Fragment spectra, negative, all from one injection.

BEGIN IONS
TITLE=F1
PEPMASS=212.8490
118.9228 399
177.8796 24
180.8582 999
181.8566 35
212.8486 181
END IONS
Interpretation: Likely inorganic or metal-containing ion. The spectrum may be mixed. Eluted at 30.4 min. CE 21.5.

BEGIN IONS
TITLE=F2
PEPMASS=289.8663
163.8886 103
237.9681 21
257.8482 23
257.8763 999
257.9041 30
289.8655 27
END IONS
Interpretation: Likely inorganic or metal-containing ion. This scan alone may not settle the call. Eluted at 30.4 min. CE 21.5.

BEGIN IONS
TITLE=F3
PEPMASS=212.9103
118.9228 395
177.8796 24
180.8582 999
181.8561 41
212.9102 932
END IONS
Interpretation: Likely inorganic or metal-containing ion. Eluted at 30.4 min. CE 21.5.

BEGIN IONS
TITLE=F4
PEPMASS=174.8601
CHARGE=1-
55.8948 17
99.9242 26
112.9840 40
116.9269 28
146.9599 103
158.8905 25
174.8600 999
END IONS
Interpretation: Likely inorganic or metal-containing ion. Eluted at 30.4 min. CE 21.5.

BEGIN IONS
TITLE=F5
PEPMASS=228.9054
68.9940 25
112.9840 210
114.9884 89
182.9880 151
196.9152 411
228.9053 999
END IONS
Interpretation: Likely inorganic or metal-containing ion. Eluted at 30.4 min. CE 21.5.

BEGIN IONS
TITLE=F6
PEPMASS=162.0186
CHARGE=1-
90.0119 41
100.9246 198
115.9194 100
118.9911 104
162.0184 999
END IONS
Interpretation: Likely inorganic or metal-containing ion. This scan alone may not settle the call. Eluted at 30.4 min. CE 21.5.

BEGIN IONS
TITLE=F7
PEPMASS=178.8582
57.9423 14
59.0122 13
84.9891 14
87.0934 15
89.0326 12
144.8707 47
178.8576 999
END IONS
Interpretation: Likely inorganic or metal-containing ion. This scan alone may not settle the call. Eluted at 30.4 min. CE 21.5.

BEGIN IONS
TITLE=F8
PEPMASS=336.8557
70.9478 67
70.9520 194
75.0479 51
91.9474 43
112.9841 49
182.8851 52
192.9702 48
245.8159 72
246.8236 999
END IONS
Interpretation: Likely inorganic or metal-containing ion. Eluted at 30.4 min. CE 21.5.

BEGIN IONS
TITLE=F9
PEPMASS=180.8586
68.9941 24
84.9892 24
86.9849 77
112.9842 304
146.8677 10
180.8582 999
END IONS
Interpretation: Likely inorganic or metal-containing ion. The spectrum may be mixed. Eluted at 30.4 min. CE 21.5.

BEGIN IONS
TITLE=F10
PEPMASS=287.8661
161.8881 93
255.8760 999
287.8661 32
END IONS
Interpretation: Likely inorganic or metal-containing ion. This scan alone may not settle the call. Eluted at 30.4 min. CE 21.5.

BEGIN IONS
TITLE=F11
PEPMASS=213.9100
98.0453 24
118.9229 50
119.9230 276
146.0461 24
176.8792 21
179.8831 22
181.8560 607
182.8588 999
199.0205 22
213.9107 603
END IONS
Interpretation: Likely inorganic or metal-containing ion. The spectrum may be mixed. Eluted at 30.4 min. CE 21.5.

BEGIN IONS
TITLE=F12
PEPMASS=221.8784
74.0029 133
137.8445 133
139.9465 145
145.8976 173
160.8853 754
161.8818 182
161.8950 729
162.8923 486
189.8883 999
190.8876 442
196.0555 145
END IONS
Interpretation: Likely inorganic or metal-containing ion. Eluted at 30.4 min. CE 21.5.

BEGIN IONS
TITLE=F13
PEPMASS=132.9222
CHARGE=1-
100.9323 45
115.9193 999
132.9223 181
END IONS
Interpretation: Likely inorganic or metal-containing ion. This scan alone may not settle the call. Eluted at 30.4 min. CE 21.5.

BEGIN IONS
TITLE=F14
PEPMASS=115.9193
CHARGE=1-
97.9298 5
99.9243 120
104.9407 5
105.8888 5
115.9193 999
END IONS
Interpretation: Likely inorganic or metal-containing ion. Eluted at 30.3 min. CE 21.5.

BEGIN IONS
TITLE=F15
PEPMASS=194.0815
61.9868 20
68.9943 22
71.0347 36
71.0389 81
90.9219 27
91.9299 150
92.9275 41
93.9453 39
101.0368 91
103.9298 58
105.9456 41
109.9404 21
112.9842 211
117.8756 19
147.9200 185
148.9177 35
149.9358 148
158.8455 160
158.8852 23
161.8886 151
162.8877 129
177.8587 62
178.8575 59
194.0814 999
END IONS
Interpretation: Likely inorganic or metal-containing ion. This scan alone may not settle the call. The spectrum may be mixed. Eluted at 30.4 min. CE 21.5.

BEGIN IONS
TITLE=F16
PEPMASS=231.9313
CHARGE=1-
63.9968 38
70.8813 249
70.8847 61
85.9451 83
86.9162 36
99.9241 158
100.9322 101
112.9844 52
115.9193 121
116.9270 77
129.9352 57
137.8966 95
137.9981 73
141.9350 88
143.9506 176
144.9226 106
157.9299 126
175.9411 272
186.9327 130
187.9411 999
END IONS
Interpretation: Likely inorganic or metal-containing ion. Eluted at 30.4 min. CE 21.5.

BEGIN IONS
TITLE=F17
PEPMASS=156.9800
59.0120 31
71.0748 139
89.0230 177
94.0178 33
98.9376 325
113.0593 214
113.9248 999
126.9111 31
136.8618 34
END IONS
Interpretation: Likely inorganic or metal-containing ion. Eluted at 30.4 min. CE 21.5.

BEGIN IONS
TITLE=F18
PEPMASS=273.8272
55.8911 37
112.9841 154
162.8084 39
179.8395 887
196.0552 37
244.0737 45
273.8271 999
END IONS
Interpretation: Likely inorganic or metal-containing ion. Eluted at 30.4 min. CE 21.5.

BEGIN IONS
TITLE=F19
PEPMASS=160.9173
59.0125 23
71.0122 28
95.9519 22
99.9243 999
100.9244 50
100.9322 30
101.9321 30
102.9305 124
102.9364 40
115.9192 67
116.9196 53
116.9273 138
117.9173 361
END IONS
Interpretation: Likely inorganic or metal-containing ion. The spectrum may be mixed. Eluted at 30.4 min. CE 21.5.

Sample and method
Source: Solanum lycopersicum
Mass spectrometer: Thermo Q Exactive Plus Orbitrap
Method: C30 reversed phase, negative mode
Strain: Moneymaker
Treatment: hypoxia (48 h waterlogging)
Material: roots
Extract: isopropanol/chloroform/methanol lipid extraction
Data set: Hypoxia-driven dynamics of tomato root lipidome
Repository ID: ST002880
